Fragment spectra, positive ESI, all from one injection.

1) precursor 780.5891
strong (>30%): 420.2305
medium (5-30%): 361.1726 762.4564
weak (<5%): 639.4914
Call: Tentative composition C45H83NO7P+. It comes off at 23.0 min.
Fragment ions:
420.2305: C23H35NO4P+

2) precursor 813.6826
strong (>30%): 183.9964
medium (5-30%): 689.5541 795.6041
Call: Tentative composition C47H94N2O6P+. This scan alone may not settle the call. It comes off at 23.0 min.

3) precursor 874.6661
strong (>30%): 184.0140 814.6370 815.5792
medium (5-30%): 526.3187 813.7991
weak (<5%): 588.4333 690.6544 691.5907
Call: Tentative composition C52H93NO7P+. This scan alone may not settle the call. Much of the strong signal is not assigned to this ion. It comes off at 22.9 min.

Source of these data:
Source: Homo sapiens
MS platform: LTQ Velos ETD
Preparation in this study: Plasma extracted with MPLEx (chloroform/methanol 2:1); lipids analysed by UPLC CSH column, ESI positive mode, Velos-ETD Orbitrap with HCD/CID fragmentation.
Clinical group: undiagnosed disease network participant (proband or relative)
Method: LC-MS/MS lipidomics, positive mode
Material: blood plasma
Dataset: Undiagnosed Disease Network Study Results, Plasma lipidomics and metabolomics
